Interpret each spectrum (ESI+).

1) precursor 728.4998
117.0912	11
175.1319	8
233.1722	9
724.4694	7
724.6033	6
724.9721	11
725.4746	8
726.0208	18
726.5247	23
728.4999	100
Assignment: Small ions: 117.0912 C6H13O2+. Eluted at 8.1 min.

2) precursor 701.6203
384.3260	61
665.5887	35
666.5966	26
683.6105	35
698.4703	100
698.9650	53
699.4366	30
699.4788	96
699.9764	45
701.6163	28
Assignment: Ion formula probably C44H81N2O4+. Eluted at 8.2 min.

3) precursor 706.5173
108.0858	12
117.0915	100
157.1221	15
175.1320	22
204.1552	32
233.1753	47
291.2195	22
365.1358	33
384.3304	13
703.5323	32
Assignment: Small ions: 117.0915 C6H13O2+. Eluted at 8.2 min.

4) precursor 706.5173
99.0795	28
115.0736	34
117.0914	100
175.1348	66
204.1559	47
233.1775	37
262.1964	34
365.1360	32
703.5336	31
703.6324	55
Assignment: Small ions: 117.0914 C6H13O2+. Eluted at 8.2 min.

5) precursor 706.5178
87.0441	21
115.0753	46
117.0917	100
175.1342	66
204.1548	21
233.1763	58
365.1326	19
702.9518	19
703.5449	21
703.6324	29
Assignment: Small ions: 117.0917 C6H13O2+, 87.0441 C4H7O2+. Eluted at 8.2 min.

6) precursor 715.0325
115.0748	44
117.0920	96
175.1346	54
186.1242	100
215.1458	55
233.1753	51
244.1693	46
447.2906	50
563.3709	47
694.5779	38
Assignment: Small ions: 117.0920 C6H13O2+. Eluted at 8.2 min.

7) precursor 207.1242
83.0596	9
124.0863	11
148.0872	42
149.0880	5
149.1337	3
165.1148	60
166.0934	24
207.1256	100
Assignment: C10H15N4O+; most likely C10H14N4O as [M+H]+. No structure assigned. Eluted at 8.3 min.

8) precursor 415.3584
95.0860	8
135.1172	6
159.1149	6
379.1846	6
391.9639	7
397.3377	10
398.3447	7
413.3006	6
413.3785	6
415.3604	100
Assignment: Ion formula probably C28H47O2+. A better scan would help confirm this. Eluted at 8.3 min.

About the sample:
Organism or sample type: Homo sapiens
Acquired on: maXis
Preparation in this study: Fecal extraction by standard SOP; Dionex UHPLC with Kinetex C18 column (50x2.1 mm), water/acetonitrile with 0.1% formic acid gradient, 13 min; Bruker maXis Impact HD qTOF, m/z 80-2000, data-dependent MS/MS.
Material: feces
Data set: Danone fermentation study
Repository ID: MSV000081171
